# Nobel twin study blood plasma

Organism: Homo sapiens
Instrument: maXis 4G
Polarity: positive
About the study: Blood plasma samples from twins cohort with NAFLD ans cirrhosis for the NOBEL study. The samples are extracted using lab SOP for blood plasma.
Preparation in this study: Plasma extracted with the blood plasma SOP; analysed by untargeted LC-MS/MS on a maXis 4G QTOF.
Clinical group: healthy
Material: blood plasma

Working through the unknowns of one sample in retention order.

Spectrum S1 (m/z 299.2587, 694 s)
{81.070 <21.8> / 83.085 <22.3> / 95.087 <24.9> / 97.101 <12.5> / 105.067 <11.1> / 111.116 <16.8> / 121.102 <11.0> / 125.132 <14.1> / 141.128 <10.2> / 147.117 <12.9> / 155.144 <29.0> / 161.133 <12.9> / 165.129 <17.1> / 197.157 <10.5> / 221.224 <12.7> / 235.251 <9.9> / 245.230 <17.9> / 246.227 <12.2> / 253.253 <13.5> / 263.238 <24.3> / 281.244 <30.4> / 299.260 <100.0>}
Ion formula C18H35O3+; adduct and structure open.

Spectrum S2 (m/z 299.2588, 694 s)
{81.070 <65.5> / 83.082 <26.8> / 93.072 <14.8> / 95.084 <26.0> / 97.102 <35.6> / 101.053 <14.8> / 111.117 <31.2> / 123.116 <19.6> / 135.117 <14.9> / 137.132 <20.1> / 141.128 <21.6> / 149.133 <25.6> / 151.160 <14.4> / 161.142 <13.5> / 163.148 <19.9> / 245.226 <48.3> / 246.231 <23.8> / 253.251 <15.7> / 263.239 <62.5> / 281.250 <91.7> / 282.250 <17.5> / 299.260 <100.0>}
Ion formula C18H35O3+; adduct and structure open.

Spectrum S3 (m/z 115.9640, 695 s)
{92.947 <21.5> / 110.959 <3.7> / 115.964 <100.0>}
Reads as inorganic or metal-containing ion. This scan alone may not settle the call. (p = 0.74)

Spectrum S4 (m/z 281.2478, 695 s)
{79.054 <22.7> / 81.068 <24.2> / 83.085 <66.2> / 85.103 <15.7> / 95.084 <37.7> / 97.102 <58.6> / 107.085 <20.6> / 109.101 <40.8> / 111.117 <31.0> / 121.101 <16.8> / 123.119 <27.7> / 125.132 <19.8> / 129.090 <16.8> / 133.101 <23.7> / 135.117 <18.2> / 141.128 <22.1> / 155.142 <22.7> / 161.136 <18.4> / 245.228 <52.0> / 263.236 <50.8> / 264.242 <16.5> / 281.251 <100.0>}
Low-mass fragments fit 141.128 C9H17O+, 135.117 C10H15+, 125.132 C9H17+, 121.101 C9H13+, 111.117 C8H15+, 109.101 C8H13+, 107.085 C8H11+, 97.102 C7H13+, 79.054 C6H7+.

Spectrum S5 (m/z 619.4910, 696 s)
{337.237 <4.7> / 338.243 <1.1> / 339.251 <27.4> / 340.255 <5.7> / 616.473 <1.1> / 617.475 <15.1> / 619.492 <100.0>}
Best ion formula, uncertain: C36H68NaO6+. This scan alone may not settle the call. (p = 0.74).
Peaks: 337.237 C20H33O4+; 339.251 C18H36NaO4+; 619.492 C36H68NaO6+ precursor

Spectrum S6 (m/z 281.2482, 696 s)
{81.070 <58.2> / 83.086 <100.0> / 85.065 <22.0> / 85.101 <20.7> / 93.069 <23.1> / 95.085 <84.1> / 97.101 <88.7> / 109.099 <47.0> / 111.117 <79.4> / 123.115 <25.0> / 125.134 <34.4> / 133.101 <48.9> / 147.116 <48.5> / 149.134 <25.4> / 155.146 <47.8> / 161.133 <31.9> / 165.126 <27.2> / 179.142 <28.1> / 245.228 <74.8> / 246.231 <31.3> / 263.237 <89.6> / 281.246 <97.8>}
Ion formula C18H33O2+; adduct and structure open. This scan alone may not settle the call.

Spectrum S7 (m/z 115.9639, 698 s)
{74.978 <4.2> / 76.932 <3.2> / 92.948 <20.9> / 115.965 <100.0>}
Reads as inorganic or metal-containing ion. This scan alone may not settle the call. (p = 0.78)

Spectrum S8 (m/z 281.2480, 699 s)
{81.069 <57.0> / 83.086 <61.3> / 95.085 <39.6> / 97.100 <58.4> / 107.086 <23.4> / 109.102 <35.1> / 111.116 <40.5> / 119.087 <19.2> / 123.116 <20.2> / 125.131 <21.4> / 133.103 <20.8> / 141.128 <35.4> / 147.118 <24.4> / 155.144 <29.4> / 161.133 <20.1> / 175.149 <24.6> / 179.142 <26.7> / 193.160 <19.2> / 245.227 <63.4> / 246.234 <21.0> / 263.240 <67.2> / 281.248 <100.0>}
Ion formula C18H33O2+; adduct and structure open. Class: Fatty Acyls. (p = 1.00).
Peaks: 81.069 C6H9+; 83.086 C6H11+; 95.085 C7H11+; 107.086 C8H11+; 109.102 C8H13+; 111.116 C8H15+; 141.128 C9H17O+; 155.144 C10H19O+; 179.142 C12H19O+; 245.227 C18H29+; 246.234 C18H30+•; 281.248 C18H33O2+ precursor

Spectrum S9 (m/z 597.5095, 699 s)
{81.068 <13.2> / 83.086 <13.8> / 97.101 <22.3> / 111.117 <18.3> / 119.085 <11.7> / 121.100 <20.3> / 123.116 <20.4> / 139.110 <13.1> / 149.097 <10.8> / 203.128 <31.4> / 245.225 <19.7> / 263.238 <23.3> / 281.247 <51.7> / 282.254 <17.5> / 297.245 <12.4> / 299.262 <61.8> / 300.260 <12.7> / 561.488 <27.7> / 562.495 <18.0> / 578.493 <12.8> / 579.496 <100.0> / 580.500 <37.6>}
Best ion formula, uncertain: C36H69O6+.

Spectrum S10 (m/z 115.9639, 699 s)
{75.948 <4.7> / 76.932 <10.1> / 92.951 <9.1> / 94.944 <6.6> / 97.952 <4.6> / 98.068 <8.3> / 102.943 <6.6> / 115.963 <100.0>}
Reads as inorganic or metal-containing ion. (p = 0.80)

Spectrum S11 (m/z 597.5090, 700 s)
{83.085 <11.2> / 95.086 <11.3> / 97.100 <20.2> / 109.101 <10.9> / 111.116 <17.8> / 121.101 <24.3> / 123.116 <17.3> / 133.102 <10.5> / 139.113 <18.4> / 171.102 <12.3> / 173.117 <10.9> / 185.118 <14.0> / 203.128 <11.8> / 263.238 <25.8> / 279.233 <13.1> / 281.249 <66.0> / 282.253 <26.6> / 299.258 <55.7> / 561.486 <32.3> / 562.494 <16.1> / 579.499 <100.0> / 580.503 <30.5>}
Best ion formula, uncertain: C36H69O6+. (p = 0.81).
Peaks: 83.085 C6H11+; 95.086 C7H11+; 97.100 C7H13+; 109.101 C8H13+; 111.116 C8H15+; 121.101 C9H13+; 123.116 C9H15+; 133.102 C10H13+; 171.102 C9H15O3+; 173.117 C9H17O3+; 185.118 C10H17O3+; 203.128 C10H19O4+; 263.238 C18H31O+; 279.233 C18H31O2+; 299.258 C18H35O3+; 561.486 C36H65O4+; 562.494 C36H66O4+•; 579.499 C36H67O5+

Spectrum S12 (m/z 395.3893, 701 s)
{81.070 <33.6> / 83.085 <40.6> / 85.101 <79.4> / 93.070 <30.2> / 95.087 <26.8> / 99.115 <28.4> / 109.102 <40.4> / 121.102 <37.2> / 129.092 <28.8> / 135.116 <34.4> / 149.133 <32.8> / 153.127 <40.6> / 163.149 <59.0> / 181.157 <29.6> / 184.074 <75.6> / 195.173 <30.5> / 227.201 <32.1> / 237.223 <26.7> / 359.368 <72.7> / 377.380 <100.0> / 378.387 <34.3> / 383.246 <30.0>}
Precursor loses 2 H2O to 359.368. Low-mass fragments fit 153.127 C10H17O+, 149.133 C11H17+, 129.092 C7H13O2+, 121.102 C9H13+, 93.070 C7H9+, 85.101 C6H13+, 81.070 C6H9+.

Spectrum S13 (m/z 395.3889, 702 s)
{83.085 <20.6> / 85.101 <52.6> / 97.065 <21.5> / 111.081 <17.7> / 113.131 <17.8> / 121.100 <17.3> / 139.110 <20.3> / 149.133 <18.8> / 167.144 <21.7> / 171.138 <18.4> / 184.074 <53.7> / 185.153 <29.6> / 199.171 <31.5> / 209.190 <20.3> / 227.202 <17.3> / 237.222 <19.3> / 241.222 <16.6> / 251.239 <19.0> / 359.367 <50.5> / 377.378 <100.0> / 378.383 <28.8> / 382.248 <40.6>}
Precursor loses H2O to 377.378, 2 H2O to 359.367. Low-mass fragments fit 171.138 C10H19O2+, 97.065 C6H9O+, 85.101 C6H13+.

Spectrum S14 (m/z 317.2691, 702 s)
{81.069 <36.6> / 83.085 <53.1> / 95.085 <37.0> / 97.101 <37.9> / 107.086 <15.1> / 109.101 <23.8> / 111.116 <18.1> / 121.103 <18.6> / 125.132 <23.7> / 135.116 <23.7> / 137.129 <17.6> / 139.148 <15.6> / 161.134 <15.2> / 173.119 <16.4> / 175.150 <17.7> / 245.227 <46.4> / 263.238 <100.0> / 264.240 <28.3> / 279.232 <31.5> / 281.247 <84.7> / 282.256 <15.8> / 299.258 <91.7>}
Tentatively 10,12-dihydroxyoctadecanoic acid, CCCCCCC(O)CC(O)CCCCCCCCC(=O)O or a related isomer (C18H36O4, [M+H]+). Class: Fatty Acyls. (p = 0.50).
Possible structures for C18H36O4 [M+H]+ (probability): 9,10-Dihydroxystearic acid, CCCCCCCCC(O)C(O)CCCCCCCC(=O)O: 0.11; 10,13-dihydroxyoctadecanoic acid, CCCCCC(O)CCC(O)CCCCCCCCC(=O)O: 0.08; 8,11-dihydroxyoctadecanoic acid, CCCCCCCC(O)CCC(O)CCCCCCC(=O)O: 0.06; 10,12-dihydroxyoctadecanoic acid, CCCCCCC(O)CC(O)CCCCCCCCC(=O)O: 0.06; 9,12-dihydroxy stearic acid, CCCCCCC(O)CCC(O)CCCCCCCC(=O)O: 0.05; other: 0.64
Peaks: 81.069 C6H9+; 83.085 C6H11+; 95.085 C7H11+; 97.101 C7H13+; 107.086 C8H11+; 109.101 C8H13+; 125.132 C9H17+; 135.116 C10H15+; 139.148 C10H19+; 245.227 C18H29+; 263.238 C18H31O+; 281.247 C18H33O2+; 299.258 C18H35O3+

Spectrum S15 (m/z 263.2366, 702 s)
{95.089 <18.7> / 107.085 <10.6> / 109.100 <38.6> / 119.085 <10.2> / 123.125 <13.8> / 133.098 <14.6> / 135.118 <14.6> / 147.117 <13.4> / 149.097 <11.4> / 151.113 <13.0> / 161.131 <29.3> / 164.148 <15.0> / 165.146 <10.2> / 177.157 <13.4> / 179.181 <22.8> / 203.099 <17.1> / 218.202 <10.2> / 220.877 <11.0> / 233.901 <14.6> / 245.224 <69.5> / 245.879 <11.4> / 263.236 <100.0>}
Ion formula C18H31O+; adduct and structure open.
